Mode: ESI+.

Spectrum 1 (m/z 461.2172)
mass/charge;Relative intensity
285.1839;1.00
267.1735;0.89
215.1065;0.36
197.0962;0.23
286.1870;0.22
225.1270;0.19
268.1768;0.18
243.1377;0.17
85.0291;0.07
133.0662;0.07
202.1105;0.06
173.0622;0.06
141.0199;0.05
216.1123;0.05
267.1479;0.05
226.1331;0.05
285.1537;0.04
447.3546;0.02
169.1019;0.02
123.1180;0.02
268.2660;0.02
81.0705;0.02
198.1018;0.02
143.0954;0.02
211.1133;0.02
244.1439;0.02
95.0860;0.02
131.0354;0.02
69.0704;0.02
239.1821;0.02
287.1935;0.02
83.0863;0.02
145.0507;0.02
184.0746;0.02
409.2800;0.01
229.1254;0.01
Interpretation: C25H33O8+; most likely C25H32O8 as [M+H]+. No structure assigned. Retention time: 251 s.
Peak formulas, by exact mass: m/z 85.0291 C4H5O2+ | m/z 197.0962 C14H13O+ | m/z 215.1065 C14H15O2+ | m/z 225.1270 C16H17O+ | m/z 243.1377 C16H19O2+ | m/z 267.1735 C19H23O+ | m/z 285.1537 C11H25O8+ | m/z 285.1839 C19H25O2+

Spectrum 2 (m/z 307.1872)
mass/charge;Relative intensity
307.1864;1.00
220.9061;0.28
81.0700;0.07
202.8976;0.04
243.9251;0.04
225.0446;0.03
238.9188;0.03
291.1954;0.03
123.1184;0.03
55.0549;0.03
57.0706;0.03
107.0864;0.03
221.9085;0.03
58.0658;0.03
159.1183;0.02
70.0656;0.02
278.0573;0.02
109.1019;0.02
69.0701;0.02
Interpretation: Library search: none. Formula: undetermined. Small ions: 109.1019 C8H13+, 107.0864 C8H11+, 81.0700 C6H9+, 70.0656 C4H8N+, 69.0701 C5H9+, 58.0658 C3H8N+, 57.0706 C4H9+, 55.0549 C4H7+. Retention time: 251 s.

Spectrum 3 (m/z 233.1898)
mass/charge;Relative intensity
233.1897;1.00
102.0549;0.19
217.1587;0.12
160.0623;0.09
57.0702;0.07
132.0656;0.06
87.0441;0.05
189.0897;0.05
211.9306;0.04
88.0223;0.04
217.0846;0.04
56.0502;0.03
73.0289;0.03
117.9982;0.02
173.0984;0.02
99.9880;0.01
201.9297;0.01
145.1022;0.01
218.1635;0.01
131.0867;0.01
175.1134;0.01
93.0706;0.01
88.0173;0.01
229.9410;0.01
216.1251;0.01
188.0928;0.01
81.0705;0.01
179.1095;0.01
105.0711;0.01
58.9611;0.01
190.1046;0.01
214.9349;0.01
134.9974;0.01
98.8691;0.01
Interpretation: Ion formula probably C16H25O+. This spectrum alone may not be enough to confirm it. Retention time: 249 s.

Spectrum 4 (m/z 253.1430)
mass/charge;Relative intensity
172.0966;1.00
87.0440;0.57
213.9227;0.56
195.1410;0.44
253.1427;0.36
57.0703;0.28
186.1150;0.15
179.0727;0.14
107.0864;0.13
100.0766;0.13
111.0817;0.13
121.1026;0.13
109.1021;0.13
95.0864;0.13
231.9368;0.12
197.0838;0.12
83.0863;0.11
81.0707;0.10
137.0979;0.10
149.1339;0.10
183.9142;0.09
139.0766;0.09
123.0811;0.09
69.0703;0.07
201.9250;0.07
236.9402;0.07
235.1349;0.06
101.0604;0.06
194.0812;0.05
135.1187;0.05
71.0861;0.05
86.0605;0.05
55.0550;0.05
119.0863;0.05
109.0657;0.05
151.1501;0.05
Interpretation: Composition C14H21O4+; not identified further. A better scan would help confirm this. Some main peaks are unassigned, so the spectrum may be mixed. Retention time: 252 s.

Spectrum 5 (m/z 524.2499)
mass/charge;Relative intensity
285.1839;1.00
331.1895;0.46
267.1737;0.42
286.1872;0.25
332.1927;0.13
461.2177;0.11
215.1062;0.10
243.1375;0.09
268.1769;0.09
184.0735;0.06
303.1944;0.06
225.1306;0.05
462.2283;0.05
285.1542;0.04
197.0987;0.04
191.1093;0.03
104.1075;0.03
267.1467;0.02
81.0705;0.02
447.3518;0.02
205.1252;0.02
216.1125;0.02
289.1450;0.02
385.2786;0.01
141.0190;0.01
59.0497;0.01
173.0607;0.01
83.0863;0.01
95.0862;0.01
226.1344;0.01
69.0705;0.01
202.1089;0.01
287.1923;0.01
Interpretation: C26H38NO10+; most likely C26H34O10 as [M+NH4]+. No structure assigned. Likely class: Prenol lipids. Retention time: 251 s.
Peak formulas, by exact mass: m/z 215.1062 C14H15O2+ | m/z 243.1375 C16H19O2+ | m/z 267.1737 C19H23O+ | m/z 285.1542 C11H25O8+ | m/z 285.1839 C19H25O2+ | m/z 303.1944 C19H27O3+ | m/z 331.1895 C20H27O4+ | m/z 461.2177 C25H33O8+

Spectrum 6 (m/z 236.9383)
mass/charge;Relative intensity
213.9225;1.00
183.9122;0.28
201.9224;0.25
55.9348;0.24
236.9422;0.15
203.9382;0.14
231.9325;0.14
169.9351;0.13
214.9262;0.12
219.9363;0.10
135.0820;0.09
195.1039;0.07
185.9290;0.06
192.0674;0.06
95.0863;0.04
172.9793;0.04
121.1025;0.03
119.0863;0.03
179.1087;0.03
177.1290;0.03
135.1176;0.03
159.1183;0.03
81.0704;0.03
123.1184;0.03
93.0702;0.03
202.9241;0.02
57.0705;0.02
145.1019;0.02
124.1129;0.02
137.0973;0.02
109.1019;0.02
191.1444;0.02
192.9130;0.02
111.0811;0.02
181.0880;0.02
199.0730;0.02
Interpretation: Reads as inorganic or metal-containing ion. Retention time: 250 s.

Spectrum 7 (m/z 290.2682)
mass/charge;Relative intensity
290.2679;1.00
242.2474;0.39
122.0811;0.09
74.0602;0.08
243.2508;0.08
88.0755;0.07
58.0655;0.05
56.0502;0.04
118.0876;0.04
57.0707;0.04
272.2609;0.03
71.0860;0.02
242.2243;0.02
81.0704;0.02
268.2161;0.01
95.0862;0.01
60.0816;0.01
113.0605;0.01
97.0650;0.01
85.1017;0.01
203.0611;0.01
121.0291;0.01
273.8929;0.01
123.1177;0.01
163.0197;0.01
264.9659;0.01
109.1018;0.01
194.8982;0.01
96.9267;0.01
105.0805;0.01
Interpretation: C16H36NO3+; most likely C16H35NO3 as [M+H]+. No structure assigned. Likely class: Organonitrogen compounds. Retention time: 251 s.
Ranked candidates for C16H35NO3 [M+H]+: N,N-bis(2-hydroxyethyl)dodecan-1-amine oxide, CCCCCCCCCCCC[N+]([O-])(CCO)CCO, p=49% | none of these, p=51%
Peak formulas, by exact mass: m/z 56.0502 C3H6N+ | m/z 57.0707 C4H9+ | m/z 58.0655 C3H8N+ | m/z 71.0860 C5H11+ | m/z 74.0602 C3H8NO+ | m/z 88.0755 C4H10NO+ | m/z 122.0811 C4H12NO3+ | m/z 242.2474 C15H32NO+ | m/z 290.2679 C16H36NO3+ precursor

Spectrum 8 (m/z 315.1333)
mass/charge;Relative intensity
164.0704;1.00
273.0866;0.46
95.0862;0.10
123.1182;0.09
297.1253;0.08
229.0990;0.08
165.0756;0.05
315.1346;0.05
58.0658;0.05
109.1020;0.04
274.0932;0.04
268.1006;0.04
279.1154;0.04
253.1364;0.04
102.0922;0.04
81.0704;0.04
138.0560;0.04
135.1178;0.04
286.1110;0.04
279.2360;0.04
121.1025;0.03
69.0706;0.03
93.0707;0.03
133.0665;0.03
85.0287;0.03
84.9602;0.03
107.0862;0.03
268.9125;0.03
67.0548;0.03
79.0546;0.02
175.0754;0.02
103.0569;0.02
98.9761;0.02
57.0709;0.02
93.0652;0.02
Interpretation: C17H19N2O4+; most likely C17H18N2O4 as [M+H]+. No structure assigned. A better scan would help confirm this. Retention time: 252 s.
Peak formulas, by exact mass: m/z 58.0658 C3H8N+ | m/z 95.0862 C7H11+ | m/z 102.0922 C5H12NO+ | m/z 109.1020 C8H13+ | m/z 164.0704 C9H10NO2+ | m/z 273.0866 C14H13N2O4+ | m/z 315.1346 C17H19N2O4+ precursor

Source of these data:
Organism: Homo sapiens
MS platform: Q Exactive
Preparation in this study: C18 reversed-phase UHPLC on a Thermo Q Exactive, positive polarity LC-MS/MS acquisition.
Material: blood plasma
Method: C18 RP-UHPLC, positive mode, Q Exactive
Title: ONR HumanStudy
Keywords: Sleep
